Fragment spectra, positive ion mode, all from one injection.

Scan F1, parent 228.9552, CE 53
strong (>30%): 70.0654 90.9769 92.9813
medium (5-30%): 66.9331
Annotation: Reads as inorganic or metal-containing ion. It comes off at 11.7 min.

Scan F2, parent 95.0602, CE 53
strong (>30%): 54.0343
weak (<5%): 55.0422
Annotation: Ion formula C5H7N2+; adduct and structure open. It comes off at 11.7 min.
Peak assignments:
- 54.0343: C3H4N+ loss of C2H3N

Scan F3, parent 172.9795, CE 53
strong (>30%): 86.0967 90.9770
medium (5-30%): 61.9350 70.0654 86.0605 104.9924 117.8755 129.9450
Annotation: Likely salt cluster ion: C3H4O4Na3+. It comes off at 11.7 min.

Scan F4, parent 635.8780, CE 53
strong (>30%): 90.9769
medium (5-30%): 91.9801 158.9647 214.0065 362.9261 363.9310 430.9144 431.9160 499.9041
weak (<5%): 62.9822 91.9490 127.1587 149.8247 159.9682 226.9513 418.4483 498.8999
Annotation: Reads as inorganic or metal-containing ion. It comes off at 11.7 min.

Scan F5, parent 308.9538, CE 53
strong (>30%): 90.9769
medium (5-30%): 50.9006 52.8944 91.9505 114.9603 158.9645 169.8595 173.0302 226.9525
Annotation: Reads as inorganic or metal-containing ion. It comes off at 11.7 min.

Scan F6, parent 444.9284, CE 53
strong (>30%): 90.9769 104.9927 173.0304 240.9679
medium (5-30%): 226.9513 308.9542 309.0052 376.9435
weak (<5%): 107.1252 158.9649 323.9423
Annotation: Reads as inorganic or metal-containing ion. It comes off at 11.7 min.

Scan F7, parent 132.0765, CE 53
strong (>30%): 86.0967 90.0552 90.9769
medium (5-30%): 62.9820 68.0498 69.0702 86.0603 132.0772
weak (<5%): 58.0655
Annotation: Ion formula C4H10N3O2+; adduct and structure open. This scan alone may not settle the call. Some main peaks are unassigned, so the spectrum may be mixed. The spectrum may be mixed. It comes off at 11.7 min.

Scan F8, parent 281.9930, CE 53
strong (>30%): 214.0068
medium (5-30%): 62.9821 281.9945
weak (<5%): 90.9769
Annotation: Likely salt cluster ion: C6H8NO6Na4+. It comes off at 11.7 min.

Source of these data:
Organism or sample type: Rattus norvegicus
MS platform: Thermo Q Exactive Orbitrap
Material: serum
Health: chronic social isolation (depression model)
Treatment: fluoxetine
Dose: 15 mg/kg/day
Time: 3 weeks treatment
Sample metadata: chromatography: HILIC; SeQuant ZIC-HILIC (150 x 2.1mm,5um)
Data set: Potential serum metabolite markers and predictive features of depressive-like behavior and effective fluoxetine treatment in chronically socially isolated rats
